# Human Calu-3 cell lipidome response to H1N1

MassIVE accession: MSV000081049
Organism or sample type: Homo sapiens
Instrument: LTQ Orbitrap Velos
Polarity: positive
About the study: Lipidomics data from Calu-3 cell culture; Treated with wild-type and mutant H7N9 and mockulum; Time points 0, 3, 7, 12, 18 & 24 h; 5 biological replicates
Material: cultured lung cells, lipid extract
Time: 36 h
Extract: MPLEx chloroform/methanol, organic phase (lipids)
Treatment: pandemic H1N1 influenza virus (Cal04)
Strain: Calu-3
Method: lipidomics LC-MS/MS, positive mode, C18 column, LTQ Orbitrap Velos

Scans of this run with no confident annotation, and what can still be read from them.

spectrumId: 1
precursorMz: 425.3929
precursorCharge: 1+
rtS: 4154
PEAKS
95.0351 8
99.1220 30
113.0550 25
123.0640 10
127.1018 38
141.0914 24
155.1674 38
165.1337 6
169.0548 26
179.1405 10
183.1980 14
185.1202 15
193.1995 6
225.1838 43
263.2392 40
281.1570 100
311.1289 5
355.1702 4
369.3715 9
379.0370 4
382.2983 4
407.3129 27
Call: Low-mass fragments fit 141.0914 C8H13O2+, 95.0351 C3H3N4+. No formula scored well. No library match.

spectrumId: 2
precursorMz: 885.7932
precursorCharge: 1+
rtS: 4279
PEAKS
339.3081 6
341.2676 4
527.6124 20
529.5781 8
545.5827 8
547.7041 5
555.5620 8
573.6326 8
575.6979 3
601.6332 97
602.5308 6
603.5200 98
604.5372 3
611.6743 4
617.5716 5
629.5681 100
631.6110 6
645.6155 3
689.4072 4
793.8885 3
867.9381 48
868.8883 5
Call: Ion formula probably C57H105O6+.

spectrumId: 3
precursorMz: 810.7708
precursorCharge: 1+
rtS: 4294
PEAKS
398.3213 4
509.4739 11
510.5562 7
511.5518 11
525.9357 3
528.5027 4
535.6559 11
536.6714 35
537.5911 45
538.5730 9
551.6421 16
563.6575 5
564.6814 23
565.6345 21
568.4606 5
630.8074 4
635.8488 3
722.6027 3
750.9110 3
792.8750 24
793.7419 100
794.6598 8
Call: Ion formula probably C54H100NO3+.

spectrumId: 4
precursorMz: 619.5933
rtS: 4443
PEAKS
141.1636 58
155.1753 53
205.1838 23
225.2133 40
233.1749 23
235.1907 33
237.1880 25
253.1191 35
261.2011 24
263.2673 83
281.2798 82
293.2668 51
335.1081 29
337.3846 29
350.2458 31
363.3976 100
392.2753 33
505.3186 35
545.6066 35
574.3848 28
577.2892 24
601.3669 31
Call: Low-mass fragments fit 141.1636 C10H21+. No formula scored well. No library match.

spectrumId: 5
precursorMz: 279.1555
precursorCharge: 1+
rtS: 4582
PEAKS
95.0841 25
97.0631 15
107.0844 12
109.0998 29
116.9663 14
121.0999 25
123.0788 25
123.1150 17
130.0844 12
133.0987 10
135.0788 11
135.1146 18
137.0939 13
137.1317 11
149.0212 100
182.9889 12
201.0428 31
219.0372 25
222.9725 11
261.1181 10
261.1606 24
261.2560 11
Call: Low-mass fragments fit 137.1317 C10H17+. No formula scored well. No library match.

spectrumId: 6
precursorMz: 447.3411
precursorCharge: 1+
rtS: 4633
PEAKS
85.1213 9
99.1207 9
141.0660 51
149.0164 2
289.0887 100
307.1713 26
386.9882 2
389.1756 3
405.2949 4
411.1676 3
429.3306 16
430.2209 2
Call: Neutral losses: H2O to 429.3306. Low-mass fragments fit 141.0660 C6H9N2O2+. No formula scored well. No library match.

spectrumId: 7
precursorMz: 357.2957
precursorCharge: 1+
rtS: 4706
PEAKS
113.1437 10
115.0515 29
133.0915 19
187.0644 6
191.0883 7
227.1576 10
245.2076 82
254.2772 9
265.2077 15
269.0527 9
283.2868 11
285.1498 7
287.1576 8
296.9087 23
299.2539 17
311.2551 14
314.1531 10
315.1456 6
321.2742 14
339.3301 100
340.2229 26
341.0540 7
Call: Neutral losses: 2 H2O to 321.2742, C2H6O to 311.2551. No formula scored well. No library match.

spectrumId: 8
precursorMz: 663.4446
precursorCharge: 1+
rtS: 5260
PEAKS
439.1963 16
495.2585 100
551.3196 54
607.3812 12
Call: Neutral losses: C4H8 to 607.3812. Candidate ion formulas, none certain: C38H63O9+ (100% of fragment height); C36H64NaO9+ (96% of fragment height). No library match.

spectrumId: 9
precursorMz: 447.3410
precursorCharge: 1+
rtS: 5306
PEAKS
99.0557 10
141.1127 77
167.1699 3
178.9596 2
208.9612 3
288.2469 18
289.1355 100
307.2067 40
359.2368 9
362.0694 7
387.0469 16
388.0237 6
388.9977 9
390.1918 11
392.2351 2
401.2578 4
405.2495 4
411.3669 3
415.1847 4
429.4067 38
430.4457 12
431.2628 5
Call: Low-mass fragments fit 141.1127 C6H13N4+, 99.0557 C4H7N2O+. No formula scored well. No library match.
